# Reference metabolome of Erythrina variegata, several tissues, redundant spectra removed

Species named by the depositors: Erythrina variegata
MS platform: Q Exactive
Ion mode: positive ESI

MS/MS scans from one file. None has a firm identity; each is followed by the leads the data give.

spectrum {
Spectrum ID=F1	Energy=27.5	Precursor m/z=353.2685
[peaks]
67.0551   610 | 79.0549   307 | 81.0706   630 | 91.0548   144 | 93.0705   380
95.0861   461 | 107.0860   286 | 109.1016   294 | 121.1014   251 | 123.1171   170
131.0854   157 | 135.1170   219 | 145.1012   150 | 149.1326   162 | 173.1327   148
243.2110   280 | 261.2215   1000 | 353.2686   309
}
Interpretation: A weak lead: MG 18:3, C21H36O4, [M+H]+.
Peak formulas, by exact mass: 353.2686 = C21H37O4+ (precursor); 261.2215 = C18H29O+ (loss of C3H8O3); 243.2110 = C18H27+ (loss of C3H10O4); 173.1327 = C13H17+ (loss of C8H20O4); 149.1326 = C11H17+; 145.1012 = C11H13+; 135.1170 = C10H15+; 131.0854 = C10H11+; 123.1171 = C9H15+; 121.1014 = C9H13+; 109.1016 = C8H13+; 107.0860 = C8H11+; 95.0861 = C7H11+; 93.0705 = C7H9+; 91.0548 = C7H7+; 81.0706 = C6H9+; 79.0549 = C6H7+; 67.0551 = C5H7+

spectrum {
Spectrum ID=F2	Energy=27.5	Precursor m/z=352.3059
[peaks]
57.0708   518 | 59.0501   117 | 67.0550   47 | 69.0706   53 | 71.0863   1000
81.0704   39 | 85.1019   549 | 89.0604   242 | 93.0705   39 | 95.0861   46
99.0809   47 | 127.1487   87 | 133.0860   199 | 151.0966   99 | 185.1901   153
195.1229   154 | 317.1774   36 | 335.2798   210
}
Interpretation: [M+NH4]+ of C18H38O5; a weak lead is 2-[2-[2-(2-decoxyethoxy)ethoxy]ethoxy]ethanol, CCCCCCCCCCOCCOCCOCCOCCO or something close to it. Class: Organooxygen compounds.
Peak formulas, by exact mass: 335.2798 = C18H39O5+ (loss of NH3); 195.1229 = C8H19O5+ (loss of C10H23N); 185.1901 = C12H25O+ (loss of C6H17NO4); 151.0966 = C6H15O4+; 127.1487 = C9H19+; 99.0809 = C6H11O+; 95.0861 = C7H11+; 85.1019 = C6H13+; 71.0863 = C5H11+; 69.0706 = C5H9+; 67.0550 = C5H7+; 59.0501 = C3H7O+; 57.0708 = C4H9+

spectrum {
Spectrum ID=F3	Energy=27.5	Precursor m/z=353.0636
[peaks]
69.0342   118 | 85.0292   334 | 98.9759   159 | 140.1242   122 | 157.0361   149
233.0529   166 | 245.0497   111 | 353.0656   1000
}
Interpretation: Ion formula probably C17H14NaO7+.

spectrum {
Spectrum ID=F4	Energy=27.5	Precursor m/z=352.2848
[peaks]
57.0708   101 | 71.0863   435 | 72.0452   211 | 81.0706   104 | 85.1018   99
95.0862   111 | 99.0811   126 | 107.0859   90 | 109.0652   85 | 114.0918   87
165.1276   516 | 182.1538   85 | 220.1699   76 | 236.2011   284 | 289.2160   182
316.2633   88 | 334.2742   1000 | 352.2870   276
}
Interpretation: Likely formula C21H37NO3 ([M+H]+, ion C21H38NO3+).
Peak formulas, by exact mass: 352.2870 = C21H38NO3+ (precursor); 334.2742 = C21H36NO2+ (loss of H2O); 316.2633 = C21H34NO+ (loss of 2 H2O); 289.2160 = C19H29O2+ (loss of C2H9NO); 236.2011 = C15H26NO+ (loss of C6H12O2); 220.1699 = C14H22NO+ (loss of C7H16O2); 182.1538 = C11H20NO+ (loss of C10H18O2); 165.1276 = C11H17O+ (loss of C10H21NO2); 114.0918 = C6H12NO+; 109.0652 = C7H9O+; 107.0859 = C8H11+; 99.0811 = C6H11O+; 95.0862 = C7H11+; 85.1018 = C6H13+; 81.0706 = C6H9+; 72.0452 = C3H6NO+; 71.0863 = C5H11+; 57.0708 = C4H9+

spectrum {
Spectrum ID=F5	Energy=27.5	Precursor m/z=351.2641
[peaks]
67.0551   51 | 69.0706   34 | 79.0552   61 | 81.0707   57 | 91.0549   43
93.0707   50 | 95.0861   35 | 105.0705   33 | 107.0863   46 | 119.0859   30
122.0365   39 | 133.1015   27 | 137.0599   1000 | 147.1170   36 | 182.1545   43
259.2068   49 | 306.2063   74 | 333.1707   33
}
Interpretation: Ion formula probably C20H35N2O3+.
Candidates for C20H31NO3 [M+NH4]+, with the chance of each: N-[(4-hydroxy-3-methoxyphenyl)methyl]dodec-9-enamide, CCC=CCCCCCCCC(=O)NCc1ccc(O)c(OC)c1, p=14%; N-[(4-ethoxy-3-methoxyphenyl)methyl]-8-methylnon-6-enamide, CCOc1ccc(CNC(=O)CCCCC=CC(C)C)cc1OC, p=10%; none of these, p=76%
Peak formulas, by exact mass: 306.2063 = C18H28NO3+ (loss of C2H7N); 259.2068 = C18H27O+ (loss of C2H8N2O2); 182.1545 = C11H20NO+ (loss of C9H15NO2); 137.0599 = C8H9O2+; 107.0863 = C8H11+; 93.0707 = C7H9+; 91.0549 = C7H7+; 81.0707 = C6H9+; 79.0552 = C6H7+; 67.0551 = C5H7+

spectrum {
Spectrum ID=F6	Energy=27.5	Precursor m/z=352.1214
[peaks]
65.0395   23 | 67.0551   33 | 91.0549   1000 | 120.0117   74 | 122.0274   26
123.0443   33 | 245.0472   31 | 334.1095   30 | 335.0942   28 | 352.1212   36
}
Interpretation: Ion formula probably C17H22NO5S+.
Peak formulas, by exact mass: 352.1212 = C17H22NO5S+ (precursor); 120.0117 = C3H6NO2S+; 91.0549 = C7H7+

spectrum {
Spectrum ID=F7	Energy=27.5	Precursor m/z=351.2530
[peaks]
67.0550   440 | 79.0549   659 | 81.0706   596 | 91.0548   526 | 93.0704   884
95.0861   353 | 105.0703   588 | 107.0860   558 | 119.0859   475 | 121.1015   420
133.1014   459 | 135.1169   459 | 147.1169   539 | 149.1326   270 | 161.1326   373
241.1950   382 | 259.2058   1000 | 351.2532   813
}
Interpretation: Likely formula C21H34O4 ([M+H]+, ion C21H35O4+).
Peak formulas, by exact mass: 351.2532 = C21H35O4+ (precursor); 259.2058 = C18H27O+ (loss of C3H8O3); 241.1950 = C18H25+ (loss of C3H10O4); 161.1326 = C12H17+ (loss of C9H18O4); 149.1326 = C11H17+; 147.1169 = C11H15+; 135.1169 = C10H15+; 133.1014 = C10H13+; 121.1015 = C9H13+; 119.0859 = C9H11+; 107.0860 = C8H11+; 105.0703 = C8H9+; 95.0861 = C7H11+; 93.0704 = C7H9+; 91.0548 = C7H7+; 81.0706 = C6H9+; 79.0549 = C6H7+; 67.0550 = C5H7+

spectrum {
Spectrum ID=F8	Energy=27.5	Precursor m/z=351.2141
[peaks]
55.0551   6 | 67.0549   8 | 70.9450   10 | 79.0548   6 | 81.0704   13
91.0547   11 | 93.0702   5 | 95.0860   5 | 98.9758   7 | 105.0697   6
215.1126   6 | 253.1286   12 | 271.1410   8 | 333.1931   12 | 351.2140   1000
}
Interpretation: Ion formula probably C18H32NaO5+. This spectrum alone may not be enough to confirm it.
Peak formulas, by exact mass: 351.2140 = C18H32NaO5+ (precursor); 105.0697 = C8H9+; 95.0860 = C7H11+; 93.0702 = C7H9+; 91.0547 = C7H7+; 81.0704 = C6H9+; 79.0548 = C6H7+; 67.0549 = C5H7+; 55.0551 = C4H7+

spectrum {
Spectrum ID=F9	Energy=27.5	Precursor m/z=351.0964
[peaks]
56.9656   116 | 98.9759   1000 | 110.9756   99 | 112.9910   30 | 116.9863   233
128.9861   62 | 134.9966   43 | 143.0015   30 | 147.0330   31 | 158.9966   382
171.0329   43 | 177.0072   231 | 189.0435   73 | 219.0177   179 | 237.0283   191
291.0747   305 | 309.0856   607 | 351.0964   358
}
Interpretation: Probably not a sample metabolite as such: calcium adduct ion, CaC12H23O9+.

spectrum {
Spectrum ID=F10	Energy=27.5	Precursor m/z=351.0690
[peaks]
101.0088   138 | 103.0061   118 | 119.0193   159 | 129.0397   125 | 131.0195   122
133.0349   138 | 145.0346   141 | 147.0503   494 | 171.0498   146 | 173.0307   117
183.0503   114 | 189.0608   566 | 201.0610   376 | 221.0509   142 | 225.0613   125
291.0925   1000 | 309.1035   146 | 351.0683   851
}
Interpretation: Not annotated.

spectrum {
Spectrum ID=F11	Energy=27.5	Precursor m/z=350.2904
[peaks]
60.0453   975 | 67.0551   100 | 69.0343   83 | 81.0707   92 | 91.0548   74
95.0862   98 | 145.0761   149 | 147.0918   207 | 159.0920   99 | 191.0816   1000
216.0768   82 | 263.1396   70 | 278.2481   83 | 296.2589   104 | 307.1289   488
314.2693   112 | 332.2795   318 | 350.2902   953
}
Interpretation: Likely formula C18H39NO5 ([M+H]+, ion C18H40NO5+).

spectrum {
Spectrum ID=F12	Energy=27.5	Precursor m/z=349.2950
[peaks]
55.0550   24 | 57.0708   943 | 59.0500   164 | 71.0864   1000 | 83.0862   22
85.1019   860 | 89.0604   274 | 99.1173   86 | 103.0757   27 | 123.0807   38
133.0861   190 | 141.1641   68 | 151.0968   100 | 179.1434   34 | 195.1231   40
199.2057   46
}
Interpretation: [M+H]+ of C19H40O5; a weak lead is 2-[2-[2-(2-undecoxyethoxy)ethoxy]ethoxy]ethanol, CCCCCCCCCCCOCCOCCOCCOCCO or something close to it. Class: Organooxygen compounds.
Candidates for C19H40O5 [M+H]+, with the chance of each: 2-[2-[2-(2-undecoxyethoxy)ethoxy]ethoxy]ethanol, CCCCCCCCCCCOCCOCCOCCOCCO, p=69%; none of these, p=31%
Peak formulas, by exact mass: 199.2057 = C13H27O+ (loss of C6H14O4); 195.1231 = C8H19O5+ (loss of C11H22); 151.0968 = C6H15O4+ (loss of C13H26O); 141.1641 = C10H21+; 99.1173 = C7H15+; 85.1019 = C6H13+; 71.0864 = C5H11+; 59.0500 = C3H7O+; 57.0708 = C4H9+

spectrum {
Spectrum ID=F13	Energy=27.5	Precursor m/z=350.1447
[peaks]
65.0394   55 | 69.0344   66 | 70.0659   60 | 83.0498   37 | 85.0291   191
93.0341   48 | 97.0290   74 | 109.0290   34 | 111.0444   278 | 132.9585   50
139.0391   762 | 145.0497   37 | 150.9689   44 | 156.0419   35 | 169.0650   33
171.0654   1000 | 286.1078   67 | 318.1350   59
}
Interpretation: [M+NH4]+ of C14H20O9; a weak lead is COc1ccc(O)c(OC2OC(CO)C(O)C(O)C2O)c1OC or something close to it. Class: Organooxygen compounds.
Candidates for C14H20O9 [M+NH4]+, with the chance of each: Koaburaside, COc1cc(OC2OC(CO)C(O)C(O)C2O)cc(OC)c1O, p=23%; Leonuriside A, COc1cc(O)cc(OC)c1OC1OC(CO)C(O)C(O)C1O, p=10%; COc1ccc(O)c(OC2OC(CO)C(O)C(O)C2O)c1OC, p=5%; none of these, p=62%
Peak formulas, by exact mass: 171.0654 = C8H11O4+ (loss of C6H13NO5); 139.0391 = C7H7O3+; 111.0444 = C6H7O2+; 97.0290 = C5H5O2+; 93.0341 = C6H5O+; 85.0291 = C4H5O2+; 69.0344 = C4H5O+; 65.0394 = C5H5+

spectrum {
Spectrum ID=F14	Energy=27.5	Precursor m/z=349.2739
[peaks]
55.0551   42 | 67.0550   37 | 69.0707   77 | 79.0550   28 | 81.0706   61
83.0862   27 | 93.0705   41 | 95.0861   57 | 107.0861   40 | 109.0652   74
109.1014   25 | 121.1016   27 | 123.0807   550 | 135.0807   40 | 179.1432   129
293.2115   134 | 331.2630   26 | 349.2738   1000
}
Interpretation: [M+H]+ of C22H36O3; a weak lead is 12,15-Epoxy-13,14-dimethyleicosa-10,12,14-trienoic acid, CCCCCc1oc(C=CCCCCCCCCC(=O)O)c(C)c1C or something close to it.
Candidates for C22H36O3 [M+H]+, with the chance of each: 12,15-Epoxy-13,14-dimethyleicosa-10,12,14-trienoic acid, CCCCCc1oc(C=CCCCCCCCCC(=O)O)c(C)c1C, p=52%; none of these, p=48%
Peak formulas, by exact mass: 349.2738 = C22H37O3+ (precursor); 331.2630 = C22H35O2+ (loss of H2O); 293.2115 = C18H29O3+ (loss of C4H8); 179.1432 = C12H19O+ (loss of C10H18O2); 135.0807 = C9H11O+; 123.0807 = C8H11O+; 121.1016 = C9H13+; 109.1014 = C8H13+; 109.0652 = C7H9O+; 107.0861 = C8H11+; 95.0861 = C7H11+; 93.0705 = C7H9+; 83.0862 = C6H11+; 81.0706 = C6H9+; 79.0550 = C6H7+; 69.0707 = C5H9+; 67.0550 = C5H7+; 55.0551 = C4H7+

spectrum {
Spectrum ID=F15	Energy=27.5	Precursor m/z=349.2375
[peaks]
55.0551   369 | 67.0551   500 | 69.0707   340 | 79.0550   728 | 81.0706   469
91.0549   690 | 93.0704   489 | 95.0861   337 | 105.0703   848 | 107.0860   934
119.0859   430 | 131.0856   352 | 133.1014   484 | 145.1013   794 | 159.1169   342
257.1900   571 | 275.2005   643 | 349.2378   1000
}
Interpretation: A weak lead: MG 18:4;O, C21H34O5, [M+H-H2O]+.
Peak formulas, by exact mass: 349.2378 = C21H33O4+ (precursor); 275.2005 = C18H27O2+ (loss of C3H6O2); 257.1900 = C18H25O+ (loss of C3H8O3); 159.1169 = C12H15+ (loss of C9H18O4); 145.1013 = C11H13+; 133.1014 = C10H13+; 131.0856 = C10H11+; 119.0859 = C9H11+; 107.0860 = C8H11+; 105.0703 = C8H9+; 95.0861 = C7H11+; 93.0704 = C7H9+; 91.0549 = C7H7+; 81.0706 = C6H9+; 79.0550 = C6H7+; 69.0707 = C5H9+; 67.0551 = C5H7+; 55.0551 = C4H7+

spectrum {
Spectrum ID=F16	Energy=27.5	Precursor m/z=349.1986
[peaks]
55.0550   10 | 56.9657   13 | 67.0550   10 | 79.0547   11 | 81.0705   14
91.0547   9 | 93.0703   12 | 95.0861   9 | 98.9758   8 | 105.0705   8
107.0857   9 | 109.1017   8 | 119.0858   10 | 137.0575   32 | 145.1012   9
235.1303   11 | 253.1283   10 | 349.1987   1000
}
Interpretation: Ion formula probably C18H30NaO5+.
Peak formulas, by exact mass: 349.1987 = C18H30NaO5+ (precursor); 235.1303 = C12H20NaO3+ (loss of C6H10O2); 145.1012 = C11H13+; 137.0575 = C6H10NaO2+; 119.0858 = C9H11+; 109.1017 = C8H13+; 107.0857 = C8H11+; 105.0705 = C8H9+; 95.0861 = C7H11+; 93.0703 = C7H9+; 91.0547 = C7H7+; 81.0705 = C6H9+; 79.0547 = C6H7+; 67.0550 = C5H7+; 55.0550 = C4H7+

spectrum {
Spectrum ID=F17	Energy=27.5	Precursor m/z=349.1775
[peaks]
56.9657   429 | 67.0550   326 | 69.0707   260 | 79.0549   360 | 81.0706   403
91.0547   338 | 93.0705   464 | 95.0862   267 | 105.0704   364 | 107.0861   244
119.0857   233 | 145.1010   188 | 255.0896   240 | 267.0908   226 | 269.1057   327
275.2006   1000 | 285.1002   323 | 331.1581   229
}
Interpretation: By mass alone: 145.1010 C11H13+, 119.0857 C9H11+, 107.0861 C8H11+, 105.0704 C8H9+, 95.0862 C7H11+, 93.0705 C7H9+, 91.0547 C7H7+, 81.0706 C6H9+, 79.0549 C6H7+.

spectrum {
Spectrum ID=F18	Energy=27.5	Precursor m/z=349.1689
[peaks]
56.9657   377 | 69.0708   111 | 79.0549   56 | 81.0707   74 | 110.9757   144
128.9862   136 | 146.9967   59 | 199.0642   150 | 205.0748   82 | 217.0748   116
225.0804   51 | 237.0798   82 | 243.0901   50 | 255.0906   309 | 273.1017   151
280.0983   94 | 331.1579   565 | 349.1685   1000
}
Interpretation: Probably not a sample metabolite as such: calcium adduct ion, CaC18H29O4+.

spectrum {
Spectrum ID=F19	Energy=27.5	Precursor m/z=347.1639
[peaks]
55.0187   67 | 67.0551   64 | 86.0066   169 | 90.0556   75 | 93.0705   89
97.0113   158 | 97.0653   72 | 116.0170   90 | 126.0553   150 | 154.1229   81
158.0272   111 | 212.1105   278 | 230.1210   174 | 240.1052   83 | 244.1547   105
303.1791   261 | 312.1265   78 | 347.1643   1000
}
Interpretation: Likely formula C15H26N2O5S ([M+H]+, ion C15H27N2O5S+).
Candidates for C15H26N2O5S [M+H]+, with the chance of each: O=C(O)CCCCCCCC1NC(C(=O)NCCC(=O)O)CS1 (in silico), p=11%; none of these, p=89%
Peak formulas, by exact mass: 347.1643 = C15H27N2O5S+ (precursor); 312.1265 = C15H22NO4S+ (loss of H2O + NH3); 244.1547 = C12H22NO4+ (loss of C3H5NOS); 240.1052 = C12H18NO2S+ (loss of C3H9NO3); 230.1210 = C11H20NO2S+ (loss of C4H7NO3); 212.1105 = C11H18NOS+ (loss of C4H9NO4); 158.0272 = C6H8NO2S+ (loss of C9H19NO3); 154.1229 = C9H16NO+ (loss of C6H11NO4S); 126.0553 = C6H8NO2+; 116.0170 = C4H6NOS+; 97.0653 = C6H9O+; 97.0113 = C5H5S+; 93.0705 = C7H9+; 90.0556 = C3H8NO2+; 86.0066 = C3H4NS+; 67.0551 = C5H7+; 55.0187 = C3H3O+

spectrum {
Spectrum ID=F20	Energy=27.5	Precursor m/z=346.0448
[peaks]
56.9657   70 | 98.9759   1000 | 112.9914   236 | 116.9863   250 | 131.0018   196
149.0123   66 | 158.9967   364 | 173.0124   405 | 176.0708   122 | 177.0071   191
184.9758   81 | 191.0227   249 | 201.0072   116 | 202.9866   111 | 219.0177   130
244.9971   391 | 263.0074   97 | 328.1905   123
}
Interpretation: Reads as metal adduct ion.

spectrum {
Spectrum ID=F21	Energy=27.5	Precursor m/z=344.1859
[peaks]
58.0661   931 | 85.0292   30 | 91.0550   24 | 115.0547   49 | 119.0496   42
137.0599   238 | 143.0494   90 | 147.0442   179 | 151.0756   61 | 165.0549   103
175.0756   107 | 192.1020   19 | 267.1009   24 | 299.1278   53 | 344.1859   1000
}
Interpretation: [M]+ of C20H26NO4; probably Tembetarine, COc1ccc(CC2c3cc(O)c(OC)cc3CC[N+]2(C)C)cc1O or a near isomer. Class: Isoquinolines and derivatives.
Candidates for C20H26NO4 [M]+, with the chance of each: Tembetarine, COc1ccc(CC2c3cc(O)c(OC)cc3CC[N+]2(C)C)cc1O, p=9%; COc1cc(CC2c3cc(O)c(OC)cc3CC[N+]2(C)C)ccc1O, p=9%; COc1ccc(CC2c3cc(OC)c(O)cc3CC[N+]2(C)C)cc1O, p=3%; none of these, p=79%
Peak formulas, by exact mass: 344.1859 = C20H26NO4+ (precursor); 299.1278 = C18H19O4+ (loss of C2H7N); 175.0756 = C11H11O2+ (loss of C9H15NO2); 165.0549 = C9H9O3+ (loss of C11H17NO); 151.0756 = C9H11O2+ (loss of C11H15NO2); 147.0442 = C9H7O2+ (loss of C11H19NO2); 143.0494 = C10H7O+; 137.0599 = C8H9O2+; 119.0496 = C8H7O+; 115.0547 = C9H7+; 58.0661 = C3H8N+

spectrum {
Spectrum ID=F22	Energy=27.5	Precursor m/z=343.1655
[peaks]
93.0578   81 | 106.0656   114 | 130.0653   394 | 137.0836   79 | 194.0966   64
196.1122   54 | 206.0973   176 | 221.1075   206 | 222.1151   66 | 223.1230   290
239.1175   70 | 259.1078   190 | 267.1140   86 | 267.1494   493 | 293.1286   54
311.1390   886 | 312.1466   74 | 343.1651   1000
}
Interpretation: Likely formula C19H22N2O4 ([M+H]+, ion C19H23N2O4+).
Peak formulas, by exact mass: 343.1651 = C19H23N2O4+ (precursor); 311.1390 = C18H19N2O3+ (loss of CH4O); 293.1286 = C18H17N2O2+ (loss of CH6O2); 267.1494 = C17H19N2O+ (loss of C2H4O3); 267.1140 = C16H15N2O2+ (loss of C3H8O2); 259.1078 = C14H15N2O3+ (loss of C5H8O); 239.1175 = C15H15N2O+ (loss of C4H8O3); 223.1230 = C15H15N2+ (loss of C4H8O4); 221.1075 = C15H13N2+ (loss of C4H10O4); 206.0973 = C15H12N+ (loss of C4H11NO4); 196.1122 = C14H14N+ (loss of C5H9NO4); 194.0966 = C14H12N+ (loss of C5H11NO4); 130.0653 = C9H8N+; 106.0656 = C7H8N+

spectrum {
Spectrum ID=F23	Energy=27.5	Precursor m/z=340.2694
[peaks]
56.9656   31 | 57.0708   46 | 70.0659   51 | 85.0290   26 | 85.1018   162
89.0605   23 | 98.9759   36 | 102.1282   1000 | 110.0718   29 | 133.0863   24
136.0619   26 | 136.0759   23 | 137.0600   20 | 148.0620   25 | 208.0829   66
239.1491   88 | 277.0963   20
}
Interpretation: By mass alone: 102.1282 C6H16N+, 85.1018 C6H13+.

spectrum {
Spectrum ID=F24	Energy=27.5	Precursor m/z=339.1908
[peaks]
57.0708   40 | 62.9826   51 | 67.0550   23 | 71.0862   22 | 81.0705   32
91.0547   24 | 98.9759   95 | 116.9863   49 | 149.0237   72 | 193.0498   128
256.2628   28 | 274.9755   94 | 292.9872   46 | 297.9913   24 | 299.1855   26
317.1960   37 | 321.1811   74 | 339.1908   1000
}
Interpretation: Losses from the precursor: H2O to 321.1811. By mass alone: 91.0547 C7H7+, 81.0705 C6H9+, 71.0862 C5H11+.

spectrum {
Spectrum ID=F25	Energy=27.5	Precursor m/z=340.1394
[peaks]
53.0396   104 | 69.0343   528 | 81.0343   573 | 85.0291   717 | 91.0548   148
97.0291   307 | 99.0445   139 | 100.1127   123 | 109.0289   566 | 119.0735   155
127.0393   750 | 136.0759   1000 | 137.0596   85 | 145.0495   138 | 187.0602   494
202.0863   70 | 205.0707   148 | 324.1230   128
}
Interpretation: Likely formula C16H21NO7 ([M+H]+, ion C16H22NO7+).
Peak formulas, by exact mass: 205.0707 = C8H13O6+ (loss of C8H9NO); 202.0863 = C12H12NO2+ (loss of C4H10O5); 187.0602 = C8H11O5+ (loss of C8H11NO2); 145.0495 = C6H9O4+ (loss of C10H13NO3); 137.0596 = C8H9O2+; 136.0759 = C8H10NO+; 127.0393 = C6H7O3+; 119.0735 = C8H9N+•; 109.0289 = C6H5O2+; 100.1127 = C6H14N+; 99.0445 = C5H7O2+; 97.0291 = C5H5O2+; 91.0548 = C7H7+; 85.0291 = C4H5O2+; 81.0343 = C5H5O+; 69.0343 = C4H5O+; 53.0396 = C4H5+
